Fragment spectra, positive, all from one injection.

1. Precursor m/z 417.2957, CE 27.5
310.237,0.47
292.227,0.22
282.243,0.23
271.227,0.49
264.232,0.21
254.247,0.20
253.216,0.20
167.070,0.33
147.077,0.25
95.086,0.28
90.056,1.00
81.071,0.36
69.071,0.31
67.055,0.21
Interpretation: Low-mass fragments fit 147.077 C5H11N2O3+, 95.086 C7H11+, 90.056 C3H8NO2+. Ranked ion formulas (unconfirmed): C21H41N2O6+ (score 0.46, explains 76%).

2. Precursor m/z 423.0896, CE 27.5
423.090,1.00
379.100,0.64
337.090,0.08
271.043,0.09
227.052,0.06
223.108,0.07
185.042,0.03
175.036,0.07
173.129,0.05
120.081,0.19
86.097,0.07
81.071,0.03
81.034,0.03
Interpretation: Precursor loses CO2 to 379.100, C3H2O3 to 337.090. Low-mass fragments fit 173.129 C8H17N2O2+, 120.081 C8H10N+, 86.097 C5H12N+.

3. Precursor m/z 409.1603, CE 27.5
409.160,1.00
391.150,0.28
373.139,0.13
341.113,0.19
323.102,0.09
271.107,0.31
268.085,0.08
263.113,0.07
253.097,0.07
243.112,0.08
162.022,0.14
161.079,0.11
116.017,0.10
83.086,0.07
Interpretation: Best ion formula, uncertain: C19H25N2O8+.
Peak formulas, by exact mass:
  83.086 C6H11+
  243.112 C14H15N2O2+
  263.113 C11H19O7+
  271.107 C15H15N2O3+
  323.102 C18H15N2O4+
  341.113 C18H17N2O5+
  373.139 C19H21N2O6+
  391.150 C19H23N2O7+
  409.160 C19H25N2O8+ precursor

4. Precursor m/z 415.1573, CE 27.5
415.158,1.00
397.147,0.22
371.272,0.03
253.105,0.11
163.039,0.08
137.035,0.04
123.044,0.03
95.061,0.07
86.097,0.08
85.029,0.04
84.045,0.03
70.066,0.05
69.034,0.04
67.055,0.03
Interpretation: Precursor loses H2O to 397.147, C6H10O5 to 253.105. Ranked ion formulas (unconfirmed): C15H23N6O8+ (score 0.59, explains 68%). The first would be C15H22N6O8 as [M+H]+. Assuming C15H23N6O8+: assigned ions: 397.147 C15H21N6O7+, 253.105 C9H13N6O3+, 163.039 C9H7O3+, 137.035 C6H5N2O2+, 123.044 C7H7O2+, 95.061 C5H7N2+, 86.097 C5H12N+, 85.029 C4H5O2+, 84.045 C4H6NO+, 70.066 C4H8N+, 69.034 C4H5O+, 67.055 C5H7+.

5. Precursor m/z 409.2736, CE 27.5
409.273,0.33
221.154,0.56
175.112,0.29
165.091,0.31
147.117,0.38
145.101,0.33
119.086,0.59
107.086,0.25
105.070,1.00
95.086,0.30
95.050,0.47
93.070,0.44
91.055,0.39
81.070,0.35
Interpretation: Likely formula C27H36O3 ([M+H]+, ion C27H37O3+).
Ranked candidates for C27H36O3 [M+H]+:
  Apo-10'-violaxanthal, CC(C=CC=O)=CC=CC=C(C)C=CC=C(C)C=CC12OC1(C)CC(O)CC2(C)C 0.23
  CC(C=CC=O)=CC=CC=C(C)C=CC=C(C)C1C=C2C(C)(C)CC(O)CC2(C)O1 (in silico) 0.05
  CC(=O)CCCC(C)(C)C(=O)C=CC(C)=CC=CC(C)=CC=CC=C(C)C=CC=O 0.03
  not listed 0.69
Peak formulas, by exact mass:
  81.070 C6H9+
  91.055 C7H7+
  93.070 C7H9+
  95.050 C6H7O+
  95.086 C7H11+
  105.070 C8H9+
  107.086 C8H11+
  119.086 C9H11+
  145.101 C11H13+
  147.117 C11H15+
  165.091 C10H13O2+
  175.112 C12H15O+
  221.154 C14H21O2+
  409.273 C27H37O3+ precursor

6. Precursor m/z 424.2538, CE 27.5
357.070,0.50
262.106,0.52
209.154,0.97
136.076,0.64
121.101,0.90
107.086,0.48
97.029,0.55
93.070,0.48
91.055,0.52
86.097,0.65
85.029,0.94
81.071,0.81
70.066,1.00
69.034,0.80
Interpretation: Best ion formula, uncertain: C19H38NO9+.
Peak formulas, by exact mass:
  69.034 C4H5O+
  81.071 C6H9+
  85.029 C4H5O2+
  91.055 C7H7+
  93.070 C7H9+
  97.029 C5H5O2+
  107.086 C8H11+
  121.101 C9H13+
  209.154 C13H21O2+

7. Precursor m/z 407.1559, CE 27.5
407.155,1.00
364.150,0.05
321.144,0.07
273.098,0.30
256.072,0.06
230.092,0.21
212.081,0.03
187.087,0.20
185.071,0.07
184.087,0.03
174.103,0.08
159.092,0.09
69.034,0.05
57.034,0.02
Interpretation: Tentatively Cc1cc2nc3c(=O)[nH]c(=O)nc-3n(CC(O)C(O)C(O)CO)c2c(CO)c1C or a related isomer (C18H22N4O7, [M+H]+). Class: Pteridines and derivatives.
Peak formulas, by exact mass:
  57.034 C3H5O+
  69.034 C4H5O+
  159.092 C10H11N2+
  174.103 C10H12N3+
  184.087 C11H10N3+
  185.071 C11H9N2O+
  187.087 C11H11N2O+
  230.092 C12H12N3O2+
  256.072 C13H10N3O3+
  321.144 C16H21N2O5+
  364.150 C17H22N3O6+
  407.155 C18H23N4O7+ precursor

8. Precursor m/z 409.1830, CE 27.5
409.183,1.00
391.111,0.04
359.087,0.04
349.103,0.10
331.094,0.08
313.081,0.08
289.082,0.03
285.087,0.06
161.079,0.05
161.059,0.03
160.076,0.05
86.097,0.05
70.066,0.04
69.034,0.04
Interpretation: Low-mass fragments fit 86.097 C5H12N+, 70.066 C4H8N+, 69.034 C4H5O+.

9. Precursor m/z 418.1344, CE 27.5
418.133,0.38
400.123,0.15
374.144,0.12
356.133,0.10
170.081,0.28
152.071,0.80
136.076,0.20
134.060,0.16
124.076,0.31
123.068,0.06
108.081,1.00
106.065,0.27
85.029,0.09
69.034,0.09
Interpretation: Likely Cc1ncc(COC2OC(COC(=O)CC(=O)O)C(O)C(O)C2O)c(CO)c1O or a close isomer (C17H23NO11, [M+H]+).
Ranked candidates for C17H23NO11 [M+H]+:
  Cc1ncc(COC2OC(COC(=O)CC(=O)O)C(O)C(O)C2O)c(CO)c1O 0.73
  not listed 0.27
Peak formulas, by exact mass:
  69.034 C4H5O+
  85.029 C4H5O2+
  106.065 C7H8N+
  108.081 C7H10N+
  124.076 C7H10NO+
  134.060 C8H8NO+
  136.076 C8H10NO+
  152.071 C8H10NO2+
  170.081 C8H12NO3+
  374.144 C16H24NO9+
  400.123 C17H22NO10+
  418.133 C17H24NO11+ precursor

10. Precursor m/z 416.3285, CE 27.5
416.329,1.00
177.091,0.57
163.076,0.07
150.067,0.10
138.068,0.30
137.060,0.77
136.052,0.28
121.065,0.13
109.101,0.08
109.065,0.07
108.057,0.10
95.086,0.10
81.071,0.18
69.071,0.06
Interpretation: Low-mass fragments fit 121.065 C8H9O+, 109.101 C8H13+, 109.065 C7H9O+, 81.071 C6H9+. Ranked ion formulas (unconfirmed): C23H47NO3P+ (score 0.08, explains 84%).

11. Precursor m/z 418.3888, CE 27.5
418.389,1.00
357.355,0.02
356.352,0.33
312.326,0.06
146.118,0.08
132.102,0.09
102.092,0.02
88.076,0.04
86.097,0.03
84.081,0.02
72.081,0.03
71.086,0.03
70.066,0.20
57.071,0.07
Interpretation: Likely CCCCCCCCCCCCCCCCN(CCOCCO)CCOCCO or a close isomer (C24H51NO4, [M+H]+). Class: Organonitrogen compounds.
Ranked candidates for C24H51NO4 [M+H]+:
  CCCCCCCCCCCCCCCCN(CCOCCO)CCOCCO 0.74
  not listed 0.26
Peak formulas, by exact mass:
  57.071 C4H9+
  70.066 C4H8N+
  71.086 C5H11+
  72.081 C4H10N+
  84.081 C5H10N+
  86.097 C5H12N+
  88.076 C4H10NO+
  102.092 C5H12NO+
  132.102 C6H14NO2+
  146.118 C7H16NO2+
  312.326 C20H42NO+
  356.352 C22H46NO2+
  418.389 C24H52NO4+ precursor

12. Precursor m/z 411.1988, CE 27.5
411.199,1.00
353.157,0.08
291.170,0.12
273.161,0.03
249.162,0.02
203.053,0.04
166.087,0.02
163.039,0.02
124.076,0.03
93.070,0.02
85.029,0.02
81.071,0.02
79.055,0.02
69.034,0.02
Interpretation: Low-mass fragments fit 166.087 C9H12NO2+, 124.076 C7H10NO+, 93.070 C7H9+.

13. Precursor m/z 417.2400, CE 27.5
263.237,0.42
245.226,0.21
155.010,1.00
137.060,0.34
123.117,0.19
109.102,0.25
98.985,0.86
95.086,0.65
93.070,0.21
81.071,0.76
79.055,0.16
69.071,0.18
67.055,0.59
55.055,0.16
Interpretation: Best ion formula, uncertain: C21H38O6P+.
Ranked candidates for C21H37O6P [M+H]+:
  CPA(18:2(9Z,12Z)/0:0), CCCCCC=CCC=CCCCCCCCC(=O)OCC1COP(=O)(O)O1 0.43
  not listed 0.57
Peak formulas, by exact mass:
  55.055 C4H7+
  67.055 C5H7+
  69.071 C5H9+
  79.055 C6H7+
  81.071 C6H9+
  93.070 C7H9+
  95.086 C7H11+
  98.985 H4O4P+
  109.102 C8H13+
  123.117 C9H15+
  137.060 C8H9O2+
  155.010 C3H8O5P+
  245.226 C18H29+
  263.237 C18H31O+

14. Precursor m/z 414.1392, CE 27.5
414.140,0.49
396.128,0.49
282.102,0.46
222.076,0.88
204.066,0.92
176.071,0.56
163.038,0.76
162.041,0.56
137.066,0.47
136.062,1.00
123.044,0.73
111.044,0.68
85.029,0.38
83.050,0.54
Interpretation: Likely formula C18H23NO10 ([M+H]+, ion C18H24NO10+). Class: Organooxygen compounds.
Peak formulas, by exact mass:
  83.050 C5H7O+
  85.029 C4H5O2+
  111.044 C6H7O2+
  123.044 C7H7O2+
  163.038 C9H7O3+
  176.071 C10H10NO2+
  204.066 C11H10NO3+
  222.076 C11H12NO4+
  414.140 C18H24NO10+ precursor

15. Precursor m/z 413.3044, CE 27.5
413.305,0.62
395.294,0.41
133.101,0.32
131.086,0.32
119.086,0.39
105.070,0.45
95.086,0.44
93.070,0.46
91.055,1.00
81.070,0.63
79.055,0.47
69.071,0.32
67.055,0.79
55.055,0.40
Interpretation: Precursor loses H2O to 395.294. Low-mass fragments fit 133.101 C10H13+, 131.086 C10H11+, 119.086 C9H11+, 105.070 C8H9+, 95.086 C7H11+, 93.070 C7H9+, 91.055 C7H7+, 81.070 C6H9+.

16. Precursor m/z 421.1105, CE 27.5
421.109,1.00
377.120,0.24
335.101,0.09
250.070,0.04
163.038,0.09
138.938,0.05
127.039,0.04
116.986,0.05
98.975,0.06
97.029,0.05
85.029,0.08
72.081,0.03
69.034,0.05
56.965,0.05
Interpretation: Low-mass fragments fit 127.039 C6H7O3+, 97.029 C5H5O2+, 85.029 C4H5O2+, 69.034 C4H5O+.

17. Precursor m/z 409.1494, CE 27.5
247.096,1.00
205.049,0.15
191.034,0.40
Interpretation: Precursor loses C6H10O5 to 247.096. Ranked ion formulas (unconfirmed): C20H25O9+ (score 0.89, explains 84%). The first would be C20H24O9 as [M+H]+. Assuming C20H25O9+: fragments: 247.096 C14H15O4+, 205.049 C11H9O4+, 191.034 C10H7O4+. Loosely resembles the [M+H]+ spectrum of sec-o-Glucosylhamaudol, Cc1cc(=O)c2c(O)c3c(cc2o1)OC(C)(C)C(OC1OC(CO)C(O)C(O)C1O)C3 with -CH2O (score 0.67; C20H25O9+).

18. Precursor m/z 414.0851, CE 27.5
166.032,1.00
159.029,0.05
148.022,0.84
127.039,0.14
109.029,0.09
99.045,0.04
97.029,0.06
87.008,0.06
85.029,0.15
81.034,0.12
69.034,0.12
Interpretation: Low-mass fragments fit 127.039 C6H7O3+, 109.029 C6H5O2+, 97.029 C5H5O2+. Ranked ion formulas (unconfirmed): C17H20NO9S+ (score 0.44, explains 66%).

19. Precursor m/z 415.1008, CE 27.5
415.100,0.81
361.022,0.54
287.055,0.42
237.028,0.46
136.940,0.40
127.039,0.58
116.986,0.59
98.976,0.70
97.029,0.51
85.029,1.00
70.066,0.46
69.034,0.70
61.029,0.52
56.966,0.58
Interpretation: Low-mass fragments fit 127.039 C6H7O3+, 97.029 C5H5O2+.

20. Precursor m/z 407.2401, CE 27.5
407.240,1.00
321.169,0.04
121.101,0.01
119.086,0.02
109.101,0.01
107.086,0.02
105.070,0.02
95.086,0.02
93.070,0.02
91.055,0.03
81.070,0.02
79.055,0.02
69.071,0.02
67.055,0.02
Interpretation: Likely formula C21H36O6 ([M+Na]+, ion C21H36NaO6+).
Peak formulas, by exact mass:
  67.055 C5H7+
  69.071 C5H9+
  79.055 C6H7+
  81.070 C6H9+
  91.055 C7H7+
  93.070 C7H9+
  95.086 C7H11+
  105.070 C8H9+
  107.086 C8H11+
  109.101 C8H13+
  119.086 C9H11+
  121.101 C9H13+
  407.240 C21H36NaO6+ precursor

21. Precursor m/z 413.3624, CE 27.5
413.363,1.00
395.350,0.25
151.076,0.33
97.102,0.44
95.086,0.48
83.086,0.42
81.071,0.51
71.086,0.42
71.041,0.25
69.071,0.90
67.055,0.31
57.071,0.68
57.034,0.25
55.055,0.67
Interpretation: The ion is C25H49O4+.
Peak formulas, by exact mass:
  55.055 C4H7+
  57.034 C3H5O+
  57.071 C4H9+
  67.055 C5H7+
  69.071 C5H9+
  71.086 C5H11+
  81.071 C6H9+
  83.086 C6H11+
  95.086 C7H11+
  97.102 C7H13+
  151.076 C9H11O2+
  413.363 C25H49O4+ precursor

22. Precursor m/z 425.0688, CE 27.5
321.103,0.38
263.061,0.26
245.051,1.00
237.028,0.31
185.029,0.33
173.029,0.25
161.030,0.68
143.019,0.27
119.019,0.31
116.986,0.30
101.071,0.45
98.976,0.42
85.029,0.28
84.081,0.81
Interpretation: Low-mass fragments fit 101.071 C4H9N2O+, 84.081 C5H10N+.

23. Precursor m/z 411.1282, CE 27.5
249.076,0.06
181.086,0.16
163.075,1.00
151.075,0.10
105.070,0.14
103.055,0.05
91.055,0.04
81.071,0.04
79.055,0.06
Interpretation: Best ion formula, uncertain: C19H23O10+.
Peak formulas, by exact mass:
  79.055 C6H7+
  81.071 C6H9+
  91.055 C7H7+
  103.055 C8H7+
  105.070 C8H9+
  151.075 C9H11O2+
  163.075 C10H11O2+
  181.086 C10H13O3+
  249.076 C13H13O5+

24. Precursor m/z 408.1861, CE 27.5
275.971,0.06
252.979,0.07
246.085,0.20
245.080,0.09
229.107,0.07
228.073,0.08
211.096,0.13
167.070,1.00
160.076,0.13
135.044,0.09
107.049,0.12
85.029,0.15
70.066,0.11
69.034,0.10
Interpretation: Best ion formula, uncertain: C17H30NO10+.
Peak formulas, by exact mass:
  69.034 C4H5O+
  85.029 C4H5O2+
  107.049 C7H7O+
  135.044 C8H7O2+
  160.076 C10H10NO+
  167.070 C9H11O3+
  211.096 C11H15O4+
  229.107 C11H17O5+

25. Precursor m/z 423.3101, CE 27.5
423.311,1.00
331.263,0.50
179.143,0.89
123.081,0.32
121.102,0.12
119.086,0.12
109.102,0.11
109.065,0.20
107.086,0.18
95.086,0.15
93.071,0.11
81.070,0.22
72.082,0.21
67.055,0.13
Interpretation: Likely formula C25H42O5 ([M+H]+, ion C25H43O5+).
Ranked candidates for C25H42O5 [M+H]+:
  CCCCCc1oc(C=CCCCCCCCCC(=O)OCC(O)CO)c(C)c1C (in silico) 0.16
  not listed 0.84
Peak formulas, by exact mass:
  67.055 C5H7+
  81.070 C6H9+
  93.071 C7H9+
  95.086 C7H11+
  107.086 C8H11+
  109.065 C7H9O+
  109.102 C8H13+
  119.086 C9H11+
  121.102 C9H13+
  123.081 C8H11O+
  179.143 C12H19O+
  331.263 C22H35O2+
  423.311 C25H43O5+ precursor

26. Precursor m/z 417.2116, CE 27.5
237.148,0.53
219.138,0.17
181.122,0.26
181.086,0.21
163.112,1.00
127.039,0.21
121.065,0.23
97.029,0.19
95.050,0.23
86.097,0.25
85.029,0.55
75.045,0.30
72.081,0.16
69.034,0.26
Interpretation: Precursor loses C6H12O6 to 237.148. Low-mass fragments fit 163.112 C11H15O+, 127.039 C6H7O3+, 121.065 C8H9O+, 97.029 C5H5O2+, 95.050 C6H7O+, 86.097 C5H12N+, 85.029 C4H5O2+.

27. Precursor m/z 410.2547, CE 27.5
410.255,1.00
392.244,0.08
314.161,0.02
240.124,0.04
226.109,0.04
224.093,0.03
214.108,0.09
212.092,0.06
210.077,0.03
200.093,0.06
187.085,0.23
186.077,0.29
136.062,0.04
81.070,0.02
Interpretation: Precursor loses H2O to 392.244. Ranked ion formulas (unconfirmed): C23H32N5O2+ (score 0.71, explains 81%). The first would be C23H31N5O2 as [M+H]+. Assuming C23H32N5O2+: assigned ions: 392.244 C23H30N5O+, 240.124 C13H14N5+, 226.109 C12H12N5+, 224.093 C12H10N5+, 214.108 C11H12N5+, 210.077 C11H8N5+, 200.093 C10H10N5+, 186.077 C9H8N5+, 136.062 C5H6N5+, 81.070 C6H9+.

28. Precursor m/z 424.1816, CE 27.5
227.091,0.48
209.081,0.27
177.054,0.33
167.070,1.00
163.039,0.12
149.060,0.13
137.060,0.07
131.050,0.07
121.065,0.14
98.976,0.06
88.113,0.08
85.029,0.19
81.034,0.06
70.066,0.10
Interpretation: Tentatively COc1cc(C(O)C(CO)OC2OC(CO)C(O)C(O)C2O)cc(OC)c1O or a related isomer (C17H26O11, [M+NH4]+).
Ranked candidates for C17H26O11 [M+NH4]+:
  COc1cc(C(O)C(O)CO)cc(OC)c1OC1OC(CO)C(O)C(O)C1O 0.15
  COc1cc(C(O)C(CO)OC2OC(CO)C(O)C(O)C2O)cc(OC)c1O 0.13
  COc1cc(C(OC2OC(CO)C(O)C(O)C2O)C(O)CO)cc(OC)c1O 0.12
  COc1cc(C(O)C(O)COC2OC(CO)C(O)C(O)C2O)cc(OC)c1O 0.03
  not listed 0.57
Peak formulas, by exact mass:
  81.034 C5H5O+
  85.029 C4H5O2+
  121.065 C8H9O+
  131.050 C9H7O+
  137.060 C8H9O2+
  149.060 C9H9O2+
  163.039 C9H7O3+
  167.070 C9H11O3+
  177.054 C10H9O3+
  209.081 C11H13O4+
  227.091 C11H15O5+

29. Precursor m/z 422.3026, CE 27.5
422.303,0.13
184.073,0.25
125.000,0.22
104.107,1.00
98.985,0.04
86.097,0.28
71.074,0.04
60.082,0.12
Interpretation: Best ion formula, uncertain: C21H45NO5P+.
Ranked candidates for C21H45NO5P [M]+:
  CCCCCCCCCCCCCCCC(=O)OP(=O)(O)OCC[N+](C)(C)C 0.10
  not listed 0.90
Peak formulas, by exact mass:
  60.082 C3H10N+
  86.097 C5H12N+
  98.985 H4O4P+
  104.107 C5H14NO+
  125.000 C2H6O4P+
  184.073 C5H15NO4P+
  422.303 C21H45NO5P+ precursor

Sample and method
Study organism: Morus alba
Instrument: Q Exactive
Data set: Reference metabolome of Morus alba, several tissues, redundant spectra removed
